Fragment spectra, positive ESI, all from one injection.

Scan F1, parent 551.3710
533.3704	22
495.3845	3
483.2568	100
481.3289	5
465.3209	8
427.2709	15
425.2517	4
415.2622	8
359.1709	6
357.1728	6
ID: Best ion formula, uncertain: C35H51O5+. A better scan would help confirm this. Some main peaks are unassigned, so the spectrum may be mixed. RT 8.8 min.

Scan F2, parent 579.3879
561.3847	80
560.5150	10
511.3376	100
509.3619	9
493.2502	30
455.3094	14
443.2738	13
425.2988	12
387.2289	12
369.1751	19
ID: Best ion formula, uncertain: C33H55O8+. RT 9.0 min.

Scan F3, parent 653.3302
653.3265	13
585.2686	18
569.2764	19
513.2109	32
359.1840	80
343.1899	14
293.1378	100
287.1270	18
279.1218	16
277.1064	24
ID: Best ion formula, uncertain: C33H50N4NaO6S+. A better scan would help confirm this. Confidence 0.70. RT 8.7 min.
Assigned peaks: 513.2109 C24H34N4NaO5S+; 585.2686 C28H42N4NaO6S+; 653.3265 precursor
Possible structures for C33H50N4O6S [M+Na]+ (probability): 0.29 Remikiren, CC(C)(C)S(=O)(=O)CC(Cc1ccccc1)C(=O)NC(Cc1cnc[nH]1)C(=O)NC(CC1CCCCC1)C(O)C(O)C1CC1; 0.71 something else

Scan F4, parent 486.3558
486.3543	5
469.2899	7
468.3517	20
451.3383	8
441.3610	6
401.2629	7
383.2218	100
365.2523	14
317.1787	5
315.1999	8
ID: Best ion formula, uncertain: C30H48NO4+. A better scan would help confirm this. Some main peaks are unassigned, so the spectrum may be mixed. RT 8.9 min.

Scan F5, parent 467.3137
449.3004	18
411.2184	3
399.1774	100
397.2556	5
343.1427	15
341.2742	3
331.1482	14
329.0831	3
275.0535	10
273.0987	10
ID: Ion formula C30H43O4+; adduct and structure open. A better scan would help confirm this. Some main peaks are unassigned, so the spectrum may be mixed. RT 9.0 min.

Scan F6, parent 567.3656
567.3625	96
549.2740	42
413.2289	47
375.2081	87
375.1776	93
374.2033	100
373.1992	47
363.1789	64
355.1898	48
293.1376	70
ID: No confident match or formula. RT 9.0 min.

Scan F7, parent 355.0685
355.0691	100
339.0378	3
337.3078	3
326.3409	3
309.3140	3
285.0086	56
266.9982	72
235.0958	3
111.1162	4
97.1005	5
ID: Reads as siloxane background ion. A better scan would help confirm this. Confidence 0.93. RT 8.9 min.

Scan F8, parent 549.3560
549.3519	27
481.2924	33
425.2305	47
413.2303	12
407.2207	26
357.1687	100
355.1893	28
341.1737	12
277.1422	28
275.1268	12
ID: Best ion formula, uncertain: C36H45N4O+. A better scan would help confirm this. Confidence 0.72. RT 8.7 min.
Assigned peaks: 275.1268 C17H15N4+; 341.1737 C22H21N4+; 355.1893 C23H23N4+; 357.1687 C22H21N4O+; 407.2207 C27H27N4+; 413.2303 C26H29N4O+; 425.2305 C27H29N4O+; 481.2924 C31H37N4O+; 549.3519 precursor

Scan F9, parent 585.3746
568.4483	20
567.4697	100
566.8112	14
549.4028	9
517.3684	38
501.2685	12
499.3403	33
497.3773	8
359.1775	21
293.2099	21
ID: Best ion formula, uncertain: C35H53O7+. A better scan would help confirm this. Some main peaks are unassigned, so the spectrum may be mixed. RT 8.8 min.

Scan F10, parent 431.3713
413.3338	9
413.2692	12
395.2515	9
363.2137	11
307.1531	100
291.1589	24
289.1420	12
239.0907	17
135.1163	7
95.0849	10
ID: Best ion formula, uncertain: C25H51O5+. This ion alone may not settle the call. Some main peaks are unassigned, so the spectrum may be mixed. RT 9.0 min.

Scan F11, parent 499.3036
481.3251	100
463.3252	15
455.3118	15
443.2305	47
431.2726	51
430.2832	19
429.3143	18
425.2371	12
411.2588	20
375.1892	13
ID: Best ion formula, uncertain: C30H43O6+. A better scan would help confirm this. Some main peaks are unassigned, so the spectrum may be mixed. RT 8.8 min.

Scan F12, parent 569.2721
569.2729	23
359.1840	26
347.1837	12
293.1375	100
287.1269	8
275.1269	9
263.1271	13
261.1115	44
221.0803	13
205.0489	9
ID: Formula candidates: C32H41O9+, score 0.77. Top candidate: [M+H]+ of C32H40O9. If C32H41O9+: fragments: 359.1840 C21H27O5+, 347.1837 C20H27O5+, 293.1375 C16H21O5+, 287.1269 C17H19O4+, 275.1269 C16H19O4+, 263.1271 C15H19O4+, 261.1115 C15H17O4+, 221.0803 C12H13O4+, 205.0489 C11H9O4+. RT 8.7 min.

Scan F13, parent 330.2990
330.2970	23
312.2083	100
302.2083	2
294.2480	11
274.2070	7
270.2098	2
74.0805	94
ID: Best ion formula, uncertain: C19H40NO3+. Some main peaks are unassigned, so the spectrum may be mixed. RT 9.1 min.

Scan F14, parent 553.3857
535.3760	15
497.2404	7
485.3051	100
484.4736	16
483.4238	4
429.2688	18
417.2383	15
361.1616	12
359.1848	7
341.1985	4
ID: Ion formula C35H53O5+; adduct and structure open. A better scan would help confirm this. Some main peaks are unassigned, so the spectrum may be mixed. RT 9.0 min.

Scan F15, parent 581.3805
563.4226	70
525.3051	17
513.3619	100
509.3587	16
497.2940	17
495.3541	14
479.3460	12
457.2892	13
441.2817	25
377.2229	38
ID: Best ion formula, uncertain: C36H53O6+. A better scan would help confirm this. Some main peaks are unassigned, so the spectrum may be mixed. RT 8.7 min.

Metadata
Source given for the study: soil microbial community
Mass spectrometer: LTQ Orbitrap Velos Pro
Time: 30 min after wet-up
Treatment: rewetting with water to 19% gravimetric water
Material: arid grassland soil
Method: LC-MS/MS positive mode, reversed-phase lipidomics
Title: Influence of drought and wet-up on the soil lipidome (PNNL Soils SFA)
